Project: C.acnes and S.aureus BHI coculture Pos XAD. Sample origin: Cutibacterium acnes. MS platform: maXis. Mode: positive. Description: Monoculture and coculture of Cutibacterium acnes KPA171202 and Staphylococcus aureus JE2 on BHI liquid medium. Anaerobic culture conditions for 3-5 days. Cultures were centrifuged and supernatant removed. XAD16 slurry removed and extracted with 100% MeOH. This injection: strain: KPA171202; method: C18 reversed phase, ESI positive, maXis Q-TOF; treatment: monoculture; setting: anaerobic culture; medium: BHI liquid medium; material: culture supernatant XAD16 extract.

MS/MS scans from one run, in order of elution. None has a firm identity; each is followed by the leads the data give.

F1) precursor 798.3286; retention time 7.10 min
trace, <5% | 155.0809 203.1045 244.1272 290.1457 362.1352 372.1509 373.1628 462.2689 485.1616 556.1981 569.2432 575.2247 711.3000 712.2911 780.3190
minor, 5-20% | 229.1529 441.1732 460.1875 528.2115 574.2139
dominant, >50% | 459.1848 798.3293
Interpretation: Ion C35H49N7NaO13+, likely [M+Na]+ of C35H49N7O13; structure open. This ion alone may not settle the call. (p = 0.85)

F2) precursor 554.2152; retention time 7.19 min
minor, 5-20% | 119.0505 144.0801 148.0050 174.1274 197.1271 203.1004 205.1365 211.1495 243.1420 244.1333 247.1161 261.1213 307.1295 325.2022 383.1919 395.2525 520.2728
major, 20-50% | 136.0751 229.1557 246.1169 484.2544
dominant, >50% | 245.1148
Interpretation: Best ion formula, uncertain: C28H32N3O9+. This scan alone may not settle the call. (p = 0.65)

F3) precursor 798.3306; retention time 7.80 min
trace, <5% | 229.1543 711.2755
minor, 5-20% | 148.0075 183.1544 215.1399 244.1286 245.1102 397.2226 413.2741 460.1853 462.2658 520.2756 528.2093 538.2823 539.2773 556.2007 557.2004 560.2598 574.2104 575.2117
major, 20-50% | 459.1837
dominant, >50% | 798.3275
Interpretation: Ion C35H49N7NaO13+, likely [M+Na]+ of C35H49N7O13; structure open. This ion alone may not settle the call. (p = 0.78)

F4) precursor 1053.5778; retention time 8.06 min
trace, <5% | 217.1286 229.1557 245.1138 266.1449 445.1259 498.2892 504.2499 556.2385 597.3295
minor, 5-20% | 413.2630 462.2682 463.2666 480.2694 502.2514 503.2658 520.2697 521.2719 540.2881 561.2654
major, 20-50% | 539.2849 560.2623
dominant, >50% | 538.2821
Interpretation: Composition C52H90N2NaO14S2+; not identified further. Some main peaks are unassigned, so the spectrum may be mixed.

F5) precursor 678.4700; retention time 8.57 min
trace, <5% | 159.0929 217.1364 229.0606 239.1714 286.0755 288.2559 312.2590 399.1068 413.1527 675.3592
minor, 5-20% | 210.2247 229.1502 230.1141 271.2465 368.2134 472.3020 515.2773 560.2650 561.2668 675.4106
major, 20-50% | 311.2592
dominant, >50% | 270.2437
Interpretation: Best ion formula, uncertain: C35H69NO9P+. (p = 0.65)

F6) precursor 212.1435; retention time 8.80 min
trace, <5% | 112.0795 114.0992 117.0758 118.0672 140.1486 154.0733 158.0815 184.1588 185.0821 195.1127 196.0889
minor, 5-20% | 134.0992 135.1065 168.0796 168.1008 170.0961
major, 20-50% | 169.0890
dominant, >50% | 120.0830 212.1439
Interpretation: Mass differences fit C3H6 to 170.0961. Composition C15H18N+; not identified further. This scan alone may not settle the call.

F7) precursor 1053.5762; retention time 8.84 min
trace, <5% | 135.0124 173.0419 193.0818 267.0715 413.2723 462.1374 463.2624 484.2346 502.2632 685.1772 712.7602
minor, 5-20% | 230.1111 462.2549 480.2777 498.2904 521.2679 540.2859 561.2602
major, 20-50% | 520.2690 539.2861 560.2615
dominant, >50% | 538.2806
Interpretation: Composition C52H90N2NaO14S2+; not identified further. Some main peaks are unassigned, so the spectrum may be mixed.

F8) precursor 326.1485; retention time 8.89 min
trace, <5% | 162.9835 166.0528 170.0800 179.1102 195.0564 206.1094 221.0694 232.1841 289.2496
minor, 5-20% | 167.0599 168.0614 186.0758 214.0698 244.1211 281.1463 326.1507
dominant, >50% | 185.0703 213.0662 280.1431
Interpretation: Mass differences fit CH2O2 to 280.1431. Best ion formula, uncertain: C18H20N3O3+. This scan alone may not settle the call. (p = 0.57).
Chance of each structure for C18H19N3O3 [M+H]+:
  CCC(C)C(NC(=O)c1cc2c(cn1)[nH]c1ccccc12)C(=O)O: 0.06
  CCC(C)C(NC(=O)c1nccc2c1[nH]c1ccccc12)C(=O)O (in silico): 0.05
  CC(C)CC(NC(=O)c1cc2c(cn1)[nH]c1ccccc12)C(=O)O: 0.03
  other: 0.86

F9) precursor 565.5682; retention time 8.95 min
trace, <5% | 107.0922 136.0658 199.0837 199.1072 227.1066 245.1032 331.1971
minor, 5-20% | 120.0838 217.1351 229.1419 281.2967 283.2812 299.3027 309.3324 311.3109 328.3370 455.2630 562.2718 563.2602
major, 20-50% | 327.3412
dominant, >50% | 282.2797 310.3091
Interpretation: Best ion formula, uncertain: C36H73N2O2+. (p = 0.56).
Chance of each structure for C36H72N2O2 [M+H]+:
  N-[2-(hexadecanoylamino)ethyl]octadecanamide, CCCCCCCCCCCCCCCCCC(=O)NCCNC(=O)CCCCCCCCCCCCCCC: 0.22
  N-[4-(hexadecanoylamino)butyl]hexadecanamide, CCCCCCCCCCCCCCCC(=O)NCCCCNC(=O)CCCCCCCCCCCCCCC: 0.03
  other: 0.75

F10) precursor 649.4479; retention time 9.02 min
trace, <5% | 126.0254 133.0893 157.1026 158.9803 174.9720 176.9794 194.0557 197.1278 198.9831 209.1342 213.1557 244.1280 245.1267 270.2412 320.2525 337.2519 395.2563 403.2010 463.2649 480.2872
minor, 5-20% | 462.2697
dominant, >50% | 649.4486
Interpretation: Best ion formula, uncertain: C32H66NaO11+. This ion alone may not settle the call.

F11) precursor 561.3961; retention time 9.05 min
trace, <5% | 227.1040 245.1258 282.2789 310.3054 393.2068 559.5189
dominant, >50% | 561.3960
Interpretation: Best ion formula, uncertain: C28H58NaO9+.

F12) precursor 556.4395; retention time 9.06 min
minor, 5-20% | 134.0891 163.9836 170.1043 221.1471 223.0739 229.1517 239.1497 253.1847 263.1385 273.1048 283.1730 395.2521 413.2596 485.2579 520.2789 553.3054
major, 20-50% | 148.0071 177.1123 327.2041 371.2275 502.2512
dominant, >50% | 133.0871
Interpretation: Ion C28H62NO9+, likely [M+NH4]+ of C28H58O9; structure open. (p = 0.88).
Chance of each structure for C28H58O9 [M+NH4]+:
  Octaethylene glycol monododecyl ether, CCCCCCCCCCCCOCCOCCOCCOCCOCCOCCOCCOCCO: 0.46
  other: 0.54

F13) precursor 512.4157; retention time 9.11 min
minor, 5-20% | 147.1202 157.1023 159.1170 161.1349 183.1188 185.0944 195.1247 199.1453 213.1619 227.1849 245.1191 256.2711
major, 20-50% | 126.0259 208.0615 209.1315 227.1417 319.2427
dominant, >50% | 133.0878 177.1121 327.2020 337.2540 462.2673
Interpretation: Best ion formula, uncertain: C26H58NO8+.

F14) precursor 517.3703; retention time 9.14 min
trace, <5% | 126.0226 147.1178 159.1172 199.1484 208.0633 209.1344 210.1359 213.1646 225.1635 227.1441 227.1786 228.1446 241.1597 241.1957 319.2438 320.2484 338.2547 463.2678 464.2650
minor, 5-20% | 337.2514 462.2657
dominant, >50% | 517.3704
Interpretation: Best ion formula, uncertain: C26H54NaO8+. This ion alone may not settle the call.

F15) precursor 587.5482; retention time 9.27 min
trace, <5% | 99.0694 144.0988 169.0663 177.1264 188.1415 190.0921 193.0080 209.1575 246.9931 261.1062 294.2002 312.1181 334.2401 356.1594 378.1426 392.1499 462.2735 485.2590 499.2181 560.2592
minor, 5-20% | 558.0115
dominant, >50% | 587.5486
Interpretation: Composition C36H72N2NaO2+; not identified further. This ion alone may not settle the call.

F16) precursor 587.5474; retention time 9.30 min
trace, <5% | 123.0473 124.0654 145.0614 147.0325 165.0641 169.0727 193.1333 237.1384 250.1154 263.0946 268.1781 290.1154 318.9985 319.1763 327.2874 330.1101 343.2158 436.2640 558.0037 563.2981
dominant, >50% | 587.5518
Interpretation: Composition C36H72N2NaO2+; not identified further. This ion alone may not settle the call.

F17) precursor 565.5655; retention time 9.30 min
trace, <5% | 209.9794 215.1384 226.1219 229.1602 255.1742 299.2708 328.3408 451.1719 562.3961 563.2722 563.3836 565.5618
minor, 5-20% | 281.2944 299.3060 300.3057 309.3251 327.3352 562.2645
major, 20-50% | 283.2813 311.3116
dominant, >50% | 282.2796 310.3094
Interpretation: [M+H]+ of C36H72N2O2; probably N-[2-(hexadecanoylamino)ethyl]octadecanamide, CCCCCCCCCCCCCCCCCC(=O)NCCNC(=O)CCCCCCCCCCCCCCC or a near isomer. (p = 0.72).
Chance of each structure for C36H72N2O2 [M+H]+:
  N-[2-(hexadecanoylamino)ethyl]octadecanamide, CCCCCCCCCCCCCCCCCC(=O)NCCNC(=O)CCCCCCCCCCCCCCC: 0.72
  other: 0.28

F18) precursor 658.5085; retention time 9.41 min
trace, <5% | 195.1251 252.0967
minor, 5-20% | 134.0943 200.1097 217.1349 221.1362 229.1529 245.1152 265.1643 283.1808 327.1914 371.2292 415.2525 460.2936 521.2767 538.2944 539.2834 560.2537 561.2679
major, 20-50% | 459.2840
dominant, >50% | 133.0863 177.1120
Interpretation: Ion C33H72NO11+, likely [M+NH4]+ of C33H68O11; structure open. This scan alone may not settle the call. (p = 0.70).
Chance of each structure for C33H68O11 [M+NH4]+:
  C13-Alcohol-10-ethoxylate, CCCCCCCCCCCCCOCCOCCOCCOCCOCCOCCOCCOCCOCCOCCO: 0.19
  other: 0.81

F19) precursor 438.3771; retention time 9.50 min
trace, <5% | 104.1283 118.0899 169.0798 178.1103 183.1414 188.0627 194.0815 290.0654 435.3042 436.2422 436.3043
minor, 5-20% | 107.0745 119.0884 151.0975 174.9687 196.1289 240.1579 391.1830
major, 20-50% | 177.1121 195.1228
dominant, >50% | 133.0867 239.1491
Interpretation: Ion C23H52NO6+, likely [M+NH4]+ of C23H48O6; structure open. Class: Organooxygen compounds. (p = 0.89).
Chance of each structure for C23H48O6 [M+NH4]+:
  2-[2-[2-[2-(2-tridecoxyethoxy)ethoxy]ethoxy]ethoxy]ethanol, CCCCCCCCCCCCCOCCOCCOCCOCCOCCO: 0.13
  CCCCCCCCCCCC(C)OCCOCCOCCOCCOCCO (in silico): 0.12
  other: 0.75

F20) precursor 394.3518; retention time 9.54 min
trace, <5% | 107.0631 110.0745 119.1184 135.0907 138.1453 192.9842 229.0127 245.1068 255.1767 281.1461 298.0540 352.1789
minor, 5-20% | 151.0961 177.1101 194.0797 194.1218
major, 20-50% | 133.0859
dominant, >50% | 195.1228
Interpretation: Best ion formula, uncertain: C21H48NO5+. This scan alone may not settle the call. (p = 0.72).
Chance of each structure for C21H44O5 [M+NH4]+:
  2-[2-[2-(2-tridecoxyethoxy)ethoxy]ethoxy]ethanol, CCCCCCCCCCCCCOCCOCCOCCOCCO: 0.27
  other: 0.73

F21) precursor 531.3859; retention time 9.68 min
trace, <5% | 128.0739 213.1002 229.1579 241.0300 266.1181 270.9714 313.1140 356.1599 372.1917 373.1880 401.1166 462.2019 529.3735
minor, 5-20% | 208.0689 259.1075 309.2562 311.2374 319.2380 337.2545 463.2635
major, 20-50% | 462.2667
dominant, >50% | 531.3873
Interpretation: Best ion formula, uncertain: C27H56NaO8+. This ion alone may not settle the call.

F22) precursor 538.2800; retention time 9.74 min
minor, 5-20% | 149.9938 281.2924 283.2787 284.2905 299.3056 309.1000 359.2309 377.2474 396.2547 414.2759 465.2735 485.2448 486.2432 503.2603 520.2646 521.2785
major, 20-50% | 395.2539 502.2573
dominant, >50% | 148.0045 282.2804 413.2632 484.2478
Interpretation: Mass differences fit 3 H2O to 484.2478. Ion C26H45NNaO7S+, likely [M+Na]+ of C26H45NO7S; structure open. Class: Steroids and steroid derivatives. (p = 0.95).
Chance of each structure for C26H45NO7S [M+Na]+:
  CC(CCC(=O)NCCS(=O)(=O)O)C1CCC2C3(O)CCC4CC(O)CCC4(C)C3CC(O)C12C: 0.21
  CC(CCC(=O)NCCS(=O)(=O)O)C1CCC2C3C(O)CC4CC(O)CCC4(C)C3(O)CCC12C: 0.08
  CC(CCC(=O)NCCS(=O)(=O)O)C1CCC2C3C(O)CC4CC(O)CCC4(C)C3C(O)CC12C: 0.08
  CC(CCC(=O)NCCS(=O)(=O)O)C1CCC2C3CC(O)C4CC(O)CCC4(C)C3CC(O)C12C: 0.06
  other: 0.57
